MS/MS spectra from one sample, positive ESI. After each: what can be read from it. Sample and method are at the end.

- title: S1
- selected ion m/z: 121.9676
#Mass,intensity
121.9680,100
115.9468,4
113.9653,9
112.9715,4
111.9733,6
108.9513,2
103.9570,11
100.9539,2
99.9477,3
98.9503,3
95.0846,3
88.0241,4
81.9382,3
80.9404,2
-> Likely inorganic or metal-containing ion. Retention time: 635 s.

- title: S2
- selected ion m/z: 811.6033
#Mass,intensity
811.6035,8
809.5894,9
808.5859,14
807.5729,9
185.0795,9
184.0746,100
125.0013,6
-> Probably PC 38:4, C46H84NO8P, as [M+H]+. What was isolated is the M+1 isotope of that ion. Retention time: 636 s.

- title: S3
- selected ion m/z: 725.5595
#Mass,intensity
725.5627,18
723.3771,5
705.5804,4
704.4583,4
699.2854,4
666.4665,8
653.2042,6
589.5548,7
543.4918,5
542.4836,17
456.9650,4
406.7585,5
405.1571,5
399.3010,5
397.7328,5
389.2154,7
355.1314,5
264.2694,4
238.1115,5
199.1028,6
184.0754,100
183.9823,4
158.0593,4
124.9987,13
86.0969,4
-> C41H78N2O6P+; most likely C41H77N2O6P as [M+H]+. No structure assigned. Class: Sphingolipids. Retention time: 636 s.
Peak assignments: 725.5627 = C41H78N2O6P+ precursor; 399.3010 = C18H44N2O5P+; 264.2694 = C18H34N+; 184.0754 = C5H15NO4P+; 158.0593 = C3H13NO4P+; 124.9987 = C4HN2O3+; 86.0969 = C5H12N+

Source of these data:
Sample origin: Mus musculus
MS platform: maXis 4G
Study design: Plasma from portal vein and peripheral blood of germ-free and specific-pathogen-free mice was profiled to see how the gut microbiota shapes circulating metabolites such as bile acids. Each sample was run undiluted and at 10x dilution.
Sample: extract: methanol; dose: 10x dilution; material: portal vein blood plasma; setting: specific-pathogen-free
Study: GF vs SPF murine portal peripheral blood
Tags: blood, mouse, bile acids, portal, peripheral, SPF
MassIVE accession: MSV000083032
